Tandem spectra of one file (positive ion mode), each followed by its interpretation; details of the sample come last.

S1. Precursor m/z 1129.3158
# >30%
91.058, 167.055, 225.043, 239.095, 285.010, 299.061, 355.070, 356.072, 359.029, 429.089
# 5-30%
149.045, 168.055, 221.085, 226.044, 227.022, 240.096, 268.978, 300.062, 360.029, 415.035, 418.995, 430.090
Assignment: Reads as siloxane background ion. (p = 0.95). RT = 6.1 min

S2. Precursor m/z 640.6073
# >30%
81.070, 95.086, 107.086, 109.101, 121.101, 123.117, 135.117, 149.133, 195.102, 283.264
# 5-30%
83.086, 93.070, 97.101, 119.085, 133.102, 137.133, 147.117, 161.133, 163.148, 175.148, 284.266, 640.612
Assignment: Fragments with one fitting formula: 163.148 C12H19+, 161.133 C12H17+, 149.133 C11H17+, 147.117 C11H15+, 137.133 C10H17+, 135.117 C10H15+, 133.102 C10H13+, 123.117 C9H15+, 121.101 C9H13+, 119.085 C9H11+, 109.101 C8H13+, 107.086 C8H11+, 97.101 C7H13+, 95.086 C7H11+, 93.070 C7H9+, 83.086 C6H11+, 81.070 C6H9+. Candidate ion formulas, none certain: C43H78NO2+ (score 0.32, explains 92%). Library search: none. RT = 6.1 min

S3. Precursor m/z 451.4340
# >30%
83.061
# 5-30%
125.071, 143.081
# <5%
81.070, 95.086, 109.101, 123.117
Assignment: Fragments with one fitting formula: 143.081 C6H11N2O2+, 83.061 C4H7N2+. Formula: undetermined. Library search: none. RT = 6.0 min

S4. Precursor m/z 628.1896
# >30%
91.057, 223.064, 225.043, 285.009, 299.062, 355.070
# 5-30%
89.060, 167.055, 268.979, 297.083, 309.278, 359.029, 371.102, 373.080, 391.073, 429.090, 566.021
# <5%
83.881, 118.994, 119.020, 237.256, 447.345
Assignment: Reads as siloxane background ion. (p = 0.95). RT = 5.9 min

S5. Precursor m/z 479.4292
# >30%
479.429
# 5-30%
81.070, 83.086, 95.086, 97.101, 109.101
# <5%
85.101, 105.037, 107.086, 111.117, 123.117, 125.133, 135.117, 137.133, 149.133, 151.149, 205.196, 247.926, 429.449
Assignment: Best ion formula, uncertain: C31H59OS+. (p = 0.51). RT = 6.2 min.
Assigned peaks: 81.070 C6H9+; 83.086 C6H11+; 85.101 C6H13+; 95.086 C7H11+; 97.101 C7H13+; 105.037 C4H9OS+; 107.086 C8H11+; 109.101 C8H13+; 111.117 C8H15+; 123.117 C9H15+; 125.133 C9H17+; 135.117 C10H15+; 137.133 C10H17+; 149.133 C11H17+; 151.149 C11H19+; 205.196 C15H25+; 429.449 C31H57+ (loss of H2OS); 479.429 precursor

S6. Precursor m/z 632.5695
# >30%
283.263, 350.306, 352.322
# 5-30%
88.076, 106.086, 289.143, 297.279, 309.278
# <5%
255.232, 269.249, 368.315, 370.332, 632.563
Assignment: Fragments with one fitting formula: 106.086 C4H12NO2+, 88.076 C4H10NO+. Formula: undetermined. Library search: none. RT = 6.2 min

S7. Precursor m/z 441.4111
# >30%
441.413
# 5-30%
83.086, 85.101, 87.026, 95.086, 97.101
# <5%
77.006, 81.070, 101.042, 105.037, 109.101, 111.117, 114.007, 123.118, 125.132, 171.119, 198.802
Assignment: Best ion formula, uncertain: C28H57OS+. (p = 0.68). RT = 6.3 min.
Assigned peaks: 77.006 C2H5OS+; 81.070 C6H9+; 83.086 C6H11+; 85.101 C6H13+; 87.026 C4H7S+; 95.086 C7H11+; 97.101 C7H13+; 101.042 C5H9S+; 105.037 C4H9OS+; 109.101 C8H13+; 111.117 C8H15+; 123.118 C9H15+; 125.132 C9H17+; 441.413 precursor

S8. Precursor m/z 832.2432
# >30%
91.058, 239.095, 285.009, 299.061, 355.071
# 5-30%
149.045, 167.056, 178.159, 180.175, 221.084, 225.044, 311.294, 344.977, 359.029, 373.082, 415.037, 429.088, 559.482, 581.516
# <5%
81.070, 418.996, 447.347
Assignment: Reads as siloxane background ion. (p = 0.95). RT = 5.9 min

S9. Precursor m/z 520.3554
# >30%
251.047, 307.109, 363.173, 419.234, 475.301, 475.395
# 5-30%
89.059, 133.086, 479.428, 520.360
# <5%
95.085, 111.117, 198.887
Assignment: [M+NH4]+ of C30H47O4P; best candidate, uncertain: bis(2,4-ditert-butylphenyl) ethyl phosphate, CCOP(=O)(Oc1ccc(C(C)(C)C)cc1C(C)(C)C)Oc1ccc(C(C)(C)C)cc1C(C)(C)C. (p = 0.63). RT = 6.0 min.
Assigned peaks: 95.085 C7H11+; 111.117 C8H15+; 251.047 C12H12O4P+; 307.109 C16H20O4P+; 363.173 C20H28O4P+; 419.234 C24H36O4P+; 475.301 C28H44O4P+ (loss of C2H7N); 520.360 precursor
Chance of each structure for C30H47O4P [M+NH4]+: bis(2,4-ditert-butylphenyl) ethyl phosphate, CCOP(=O)(Oc1ccc(C(C)(C)C)cc1C(C)(C)C)Oc1ccc(C(C)(C)C)cc1C(C)(C)C: 63%; other: 37%

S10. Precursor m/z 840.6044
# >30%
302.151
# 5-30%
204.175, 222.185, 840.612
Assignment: Best ion formula, uncertain: C41H87NNaO14+. Another ion of the same compound would help confirm this. (p = 0.55). RT = 6.1 min.
Assigned peaks: 204.175 C14H22N+; 222.185 C14H24NO+; 840.612 precursor

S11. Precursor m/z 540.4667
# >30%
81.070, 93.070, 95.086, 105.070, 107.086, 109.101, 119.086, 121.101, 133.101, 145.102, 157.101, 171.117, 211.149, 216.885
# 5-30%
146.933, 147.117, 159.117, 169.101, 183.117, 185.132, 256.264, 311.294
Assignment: Best ion formula, uncertain: C32H62NO5+. A better scan would help confirm this. (p = 0.64). RT = 6.3 min.
Assigned peaks: 81.070 C6H9+; 93.070 C7H9+; 95.086 C7H11+; 105.070 C8H9+; 107.086 C8H11+; 109.101 C8H13+; 119.086 C9H11+; 121.101 C9H13+; 133.101 C10H13+; 145.102 C11H13+; 147.117 C11H15+; 157.101 C12H13+; 159.117 C12H15+; 169.101 C13H13+; 171.117 C13H15+; 183.117 C14H15+; 185.132 C14H17+; 211.149 C16H19+; 256.264 C16H34NO+; 311.294 C20H39O2+

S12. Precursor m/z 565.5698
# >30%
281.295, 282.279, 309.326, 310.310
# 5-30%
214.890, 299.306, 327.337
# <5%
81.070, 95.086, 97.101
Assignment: [M+H]+ of C36H72N2O2; probably N-[2-(hexadecanoylamino)ethyl]octadecanamide, CCCCCCCCCCCCCCCCCC(=O)NCCNC(=O)CCCCCCCCCCCCCCC or a near isomer. Likely class: Fatty Acyls. (p = 0.73). RT = 6.1 min.
Assigned peaks: 281.295 C18H37N2+; 282.279 C18H36NO+; 299.306 C18H39N2O+; 309.326 C20H41N2+; 310.310 C20H40NO+; 327.337 C20H43N2O+
Chance of each structure for C36H72N2O2 [M+H]+: N-[2-(hexadecanoylamino)ethyl]octadecanamide, CCCCCCCCCCCCCCCCCC(=O)NCCNC(=O)CCCCCCCCCCCCCCC: 73%; other: 27%

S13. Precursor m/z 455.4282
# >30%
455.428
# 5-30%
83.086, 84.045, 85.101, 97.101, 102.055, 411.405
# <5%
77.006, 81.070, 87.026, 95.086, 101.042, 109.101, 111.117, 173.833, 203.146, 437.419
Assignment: Losses from the precursor: H2O to 437.419. Fragments with one fitting formula: 111.117 C8H15+, 109.101 C8H13+, 102.055 C4H8NO2+, 97.101 C7H13+, 95.086 C7H11+, 85.101 C6H13+, 84.045 C4H6NO+, 83.086 C6H11+, 81.070 C6H9+. Often a marker: 84.045 (glutamate or glutamine fragment); isomers are possible. Formula: undetermined. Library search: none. RT = 6.1 min

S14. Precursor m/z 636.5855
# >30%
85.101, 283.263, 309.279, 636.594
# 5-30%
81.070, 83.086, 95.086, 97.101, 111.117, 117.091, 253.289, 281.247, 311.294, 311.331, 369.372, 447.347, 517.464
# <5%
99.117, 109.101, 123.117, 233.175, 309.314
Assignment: Fragments with one fitting formula: 111.117 C8H15+, 97.101 C7H13+, 95.086 C7H11+, 85.101 C6H13+, 83.086 C6H11+, 81.070 C6H9+. Formula: undetermined. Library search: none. RT = 6.1 min

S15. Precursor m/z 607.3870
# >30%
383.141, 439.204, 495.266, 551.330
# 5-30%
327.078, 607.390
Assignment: C38H56O4P+; most likely C38H55O4P as [M+H]+. No structure assigned. Likely class: Organic phosphoric acids and derivatives. (p = 0.87). RT = 5.8 min.
Assigned peaks: 327.078 C18H16O4P+; 383.141 C22H24O4P+; 439.204 C26H32O4P+; 495.266 C30H40O4P+; 551.330 C34H48O4P+ (loss of C4H8); 607.390 precursor
Chance of each structure for C38H55O4P [M+H]+: CC(C)(C)c1ccc(OP(=O)(Oc2ccc(C(C)(C)C)cc2C(C)(C)C)Oc2ccc(C(C)(C)C)cc2C(C)(C)C)cc1 (in silico): 16%; (2-tert-butylphenyl) bis(2,4-ditert-butylphenyl) phosphate, CC(C)(C)c1ccc(OP(=O)(Oc2ccccc2C(C)(C)C)Oc2ccc(C(C)(C)C)cc2C(C)(C)C)c(C(C)(C)C)c1: 4%; other: 80%

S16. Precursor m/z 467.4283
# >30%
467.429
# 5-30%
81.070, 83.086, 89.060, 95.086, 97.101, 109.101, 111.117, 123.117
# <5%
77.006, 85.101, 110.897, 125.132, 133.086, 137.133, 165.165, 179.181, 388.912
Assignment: Fragments with one fitting formula: 165.165 C12H21+, 137.133 C10H17+, 125.132 C9H17+, 123.117 C9H15+, 111.117 C8H15+, 109.101 C8H13+, 97.101 C7H13+, 95.086 C7H11+, 89.060 C4H9O2+, 85.101 C6H13+, 83.086 C6H11+, 81.070 C6H9+. Often a marker: 89.060 (polyethylene glycol unit); isomers are possible. Formula: undetermined. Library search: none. RT = 6.1 min

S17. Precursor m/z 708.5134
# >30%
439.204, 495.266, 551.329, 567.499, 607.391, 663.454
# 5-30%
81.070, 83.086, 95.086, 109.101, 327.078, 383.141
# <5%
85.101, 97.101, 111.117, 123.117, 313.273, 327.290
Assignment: Losses from the precursor: C2H7N to 663.454. Fragments with one fitting formula: 109.101 C8H13+, 95.086 C7H11+, 83.086 C6H11+, 81.070 C6H9+. Formula: undetermined. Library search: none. RT = 6.0 min

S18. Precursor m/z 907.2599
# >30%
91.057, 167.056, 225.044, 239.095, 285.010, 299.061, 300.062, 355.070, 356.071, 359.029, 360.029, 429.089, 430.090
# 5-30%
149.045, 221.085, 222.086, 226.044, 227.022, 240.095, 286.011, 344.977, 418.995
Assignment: Reads as siloxane background ion. (p = 0.95). RT = 6.1 min

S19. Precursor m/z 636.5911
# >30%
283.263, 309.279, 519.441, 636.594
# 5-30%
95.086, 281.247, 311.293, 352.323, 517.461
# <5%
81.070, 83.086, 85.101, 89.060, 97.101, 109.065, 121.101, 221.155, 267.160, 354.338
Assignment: Fragments with one fitting formula: 95.086 C7H11+. Candidate ion formulas, none certain: C40H78NO4+ (score 0.38, explains 83%). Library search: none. RT = 5.7 min

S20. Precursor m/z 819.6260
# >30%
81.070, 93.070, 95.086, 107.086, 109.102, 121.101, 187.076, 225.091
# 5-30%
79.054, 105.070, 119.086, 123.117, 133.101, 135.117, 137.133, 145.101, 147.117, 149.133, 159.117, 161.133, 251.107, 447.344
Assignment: Fragments with one fitting formula: 161.133 C12H17+, 159.117 C12H15+, 149.133 C11H17+, 147.117 C11H15+, 145.101 C11H13+, 137.133 C10H17+, 135.117 C10H15+, 133.101 C10H13+, 123.117 C9H15+, 121.101 C9H13+, 119.086 C9H11+, 109.102 C8H13+, 107.086 C8H11+, 105.070 C8H9+, 95.086 C7H11+, 93.070 C7H9+, 81.070 C6H9+, 79.054 C6H7+. Formula: undetermined. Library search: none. RT = 5.9 min

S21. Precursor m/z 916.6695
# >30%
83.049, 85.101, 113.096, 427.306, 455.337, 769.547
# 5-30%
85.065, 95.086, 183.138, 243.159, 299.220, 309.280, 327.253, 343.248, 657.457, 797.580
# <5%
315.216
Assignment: Fragments with one fitting formula: 95.086 C7H11+, 85.101 C6H13+. Formula: undetermined. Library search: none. RT = 6.3 min

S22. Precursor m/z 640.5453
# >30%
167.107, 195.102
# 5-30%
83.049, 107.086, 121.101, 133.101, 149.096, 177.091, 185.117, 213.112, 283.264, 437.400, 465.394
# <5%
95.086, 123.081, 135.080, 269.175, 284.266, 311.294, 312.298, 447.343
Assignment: Fragments with one fitting formula: 133.101 C10H13+, 121.101 C9H13+, 107.086 C8H11+. Candidate ion formulas, none certain: C38H75NO4P+ (score 0.08, explains 94%). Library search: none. RT = 6.3 min

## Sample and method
Instrument: Q-Exactive
Study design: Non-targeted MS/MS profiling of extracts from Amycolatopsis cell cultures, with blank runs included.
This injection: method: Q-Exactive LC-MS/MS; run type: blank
Dataset: Amycolatopsis Extracts
Keywords: Amycolatopsis, LC-MS/MS, extracts
Accession: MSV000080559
